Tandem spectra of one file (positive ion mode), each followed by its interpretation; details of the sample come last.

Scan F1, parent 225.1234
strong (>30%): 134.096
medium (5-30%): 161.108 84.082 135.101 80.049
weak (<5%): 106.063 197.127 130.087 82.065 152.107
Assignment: Best ion formula, uncertain: C11H17N2O3+. Confidence 0.63. Eluted at 2.3 min.
Peak formulas, by exact mass: 80.049 = C5H6N+; 84.082 = C5H10N+; 134.096 = C9H12N+ loss of C2H5NO3; 161.108 = C10H13N2+ loss of CH2O2 + H2O

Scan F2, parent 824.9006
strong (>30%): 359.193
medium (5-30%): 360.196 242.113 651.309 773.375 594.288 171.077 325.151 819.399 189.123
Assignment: Small ions: 171.077 C7H11N2O3+. No confident formula. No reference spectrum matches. Eluted at 2.5 min.

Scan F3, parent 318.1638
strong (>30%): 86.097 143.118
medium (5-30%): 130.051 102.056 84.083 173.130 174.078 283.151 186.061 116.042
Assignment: Small ions: 143.118 C7H15N2O+, 86.097 C5H12N+. Commonly read as 86.097 (leucine or isoleucine immonium), though other structures fit. No confident formula. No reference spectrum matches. Eluted at 1.3 min.

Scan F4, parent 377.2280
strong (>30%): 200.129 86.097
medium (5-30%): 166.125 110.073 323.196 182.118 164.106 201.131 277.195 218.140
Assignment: Likely formula C17H32N2O7 ([M+H]+, ion C17H33N2O7+). A better scan would help confirm this. Confidence 0.76. Eluted at 2.4 min.
Peak formulas, by exact mass: 86.097 = C5H12N+; 164.106 = C10H14NO+; 182.118 = C10H16NO2+; 200.129 = C10H18NO3+; 323.196 = C17H27N2O4+ loss of 3 H2O

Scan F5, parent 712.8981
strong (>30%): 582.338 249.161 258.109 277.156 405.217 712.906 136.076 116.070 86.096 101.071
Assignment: Small ions: 136.076 C8H10NO+, 101.071 C4H9N2O+, 86.096 C5H12N+. Commonly read as 136.076 (tyrosine immonium), 86.096 (leucine or isoleucine immonium), though other structures fit. No confident formula. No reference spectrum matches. Eluted at 2.6 min.

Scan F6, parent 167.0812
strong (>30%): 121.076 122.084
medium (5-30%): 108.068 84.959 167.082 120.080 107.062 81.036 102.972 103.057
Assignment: Likely formula C8H10N2O2 ([M+H]+, ion C8H11N2O2+). A better scan would help confirm this. Confidence 0.86. Eluted at 2.4 min.
Peak formulas, by exact mass: 108.068 = C6H8N2+•; 121.076 = C7H9N2+ loss of CH2O2; 122.084 = C7H10N2+•; 167.082 = C8H11N2O2+ precursor

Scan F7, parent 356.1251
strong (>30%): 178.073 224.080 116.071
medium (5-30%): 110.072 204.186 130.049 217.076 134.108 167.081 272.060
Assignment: Small ions: 116.071 C5H10NO2+, 110.072 C5H8N3+. Commonly read as 110.072 (histidine immonium), though other structures fit. No confident formula. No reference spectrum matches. Eluted at 2.2 min.

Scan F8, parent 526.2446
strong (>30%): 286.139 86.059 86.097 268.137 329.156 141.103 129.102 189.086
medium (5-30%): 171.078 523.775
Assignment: Small ions: 129.102 C6H13N2O+. No confident formula. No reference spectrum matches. Eluted at 2.2 min.

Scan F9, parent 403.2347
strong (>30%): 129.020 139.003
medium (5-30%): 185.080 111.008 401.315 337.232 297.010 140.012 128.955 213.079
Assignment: Small ions: 111.008 C5H3O3+. No confident formula. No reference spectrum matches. Eluted at 6.7 min.

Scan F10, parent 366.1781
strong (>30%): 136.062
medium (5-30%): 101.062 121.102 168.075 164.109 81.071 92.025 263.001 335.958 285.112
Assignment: Small ions: 136.062 C5H6N5+, 121.102 C9H13+. Commonly read as 136.062 (protonated adenine), though other structures fit. No confident formula. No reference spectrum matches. Eluted at 2.8 min.

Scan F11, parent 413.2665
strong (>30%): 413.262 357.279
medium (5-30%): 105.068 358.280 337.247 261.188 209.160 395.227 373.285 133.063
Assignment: No confident formula. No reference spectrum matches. Eluted at 6.0 min.

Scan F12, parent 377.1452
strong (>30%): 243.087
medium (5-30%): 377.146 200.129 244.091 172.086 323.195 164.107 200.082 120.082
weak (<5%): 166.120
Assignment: Likely Riboflavin, Cc1cc2nc3c(=O)[nH]c(=O)nc-3n(CC(O)C(O)C(O)CO)c2cc1C (C17H20N4O6, [M+H]+). Likely class: Pteridines and derivatives. Confidence 0.87. Eluted at 2.5 min.
Possible structures for C17H20N4O6 [M+H]+ (probability): Riboflavin, Cc1cc2nc3c(=O)[nH]c(=O)nc-3n(CC(O)C(O)C(O)CO)c2cc1C (87%); something else (13%)
Peak formulas, by exact mass: 164.107 = C10H14NO+; 172.086 = C10H10N3+; 200.082 = C11H10N3O+; 377.146 = C17H21N4O6+ precursor

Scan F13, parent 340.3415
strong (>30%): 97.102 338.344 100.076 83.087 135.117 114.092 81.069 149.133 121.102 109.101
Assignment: Small ions: 135.117 C10H15+, 114.092 C6H12NO+, 109.101 C8H13+, 100.076 C5H10NO+, 81.069 C6H9+. No confident formula. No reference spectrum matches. Eluted at 6.5 min.

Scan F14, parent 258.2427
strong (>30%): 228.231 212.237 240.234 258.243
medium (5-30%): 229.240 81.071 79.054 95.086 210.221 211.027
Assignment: Likely formula C15H31NO2 ([M+H]+, ion C15H32NO2+). Confidence 0.83. Eluted at 4.6 min.
Peak formulas, by exact mass: 79.054 = C6H7+; 81.071 = C6H9+; 95.086 = C7H11+; 210.221 = C14H28N+ loss of CH4O2; 212.237 = C14H30N+ loss of CH2O2; 228.231 = C14H30NO+ loss of CH2O; 258.243 = C15H32NO2+ precursor

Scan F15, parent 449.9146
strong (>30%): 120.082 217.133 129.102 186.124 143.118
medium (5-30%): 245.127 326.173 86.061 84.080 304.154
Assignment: Small ions: 143.118 C7H15N2O+, 129.102 C6H13N2O+. No confident formula. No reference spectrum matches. Eluted at 2.5 min.

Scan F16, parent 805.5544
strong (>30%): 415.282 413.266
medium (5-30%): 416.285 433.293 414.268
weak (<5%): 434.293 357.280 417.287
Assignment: Best ion formula, uncertain: C48H78NaO8+. Likely class: Steroids and steroid derivatives. Confidence 0.64. Eluted at 6.0 min.
Possible structures for C48H78O8 [M+Na]+ (probability): CC(CCC(=O)OC1CCC2(C)C(C1)CC(O)C1C2CC(O)C2(C)C(C(C)CCC(=O)O)CCC12)C1CCC2C3CCC4CC(O)CCC4(C)C3CC(O)C12C (13%); CC(CCC(=O)OC1CCC2(C)C(C1)CC(O)C1C2CC(O)C2(C)C(C(C)CCC(=O)O)CCC12)C1CCC2C3C(O)CC4CC(O)CCC4(C)C3CCC12C (11%); something else (76%)
Peak formulas, by exact mass: 413.266 = C24H38NaO4+; 415.282 = C24H40NaO4+

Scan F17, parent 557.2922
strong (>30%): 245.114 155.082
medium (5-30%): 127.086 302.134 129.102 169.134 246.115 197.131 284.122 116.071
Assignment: Likely formula C24H40N6O9 ([M+H]+, ion C24H41N6O9+). Confidence 0.77. Eluted at 2.3 min.
Possible structures for C24H40N6O9 [M+H]+ (probability): CC(C)C(NC(=O)CN)C(=O)NC(C(=O)NCC(=O)N1CCCC1C(=O)NC(CCC(=O)O)C(=O)O)C(C)C (in silico) (15%); something else (85%)
Peak formulas, by exact mass: 116.071 = C5H10NO2+; 127.086 = C6H11N2O+; 129.102 = C6H13N2O+; 155.082 = C7H11N2O2+; 169.134 = C9H17N2O+; 302.134 = C12H20N3O6+

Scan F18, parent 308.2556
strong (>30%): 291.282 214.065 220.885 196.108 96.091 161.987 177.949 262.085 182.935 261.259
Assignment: Composition C17H35NNaO2+; not identified further. This ion alone may not settle the call. Some main peaks are unassigned, so the spectrum may be mixed. Eluted at 5.3 min.

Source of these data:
Source: Parabacteroides
Instrument: maXis
This injection: strain: Parabacteroides sp. 31_2; method: polar C18 reverse phase, positive ESI, maXis Q-ToF; material: bacterial culture; time: 72 h anaerobic incubation; extract: methanol; medium: fecal culture medium with bile salts
Study: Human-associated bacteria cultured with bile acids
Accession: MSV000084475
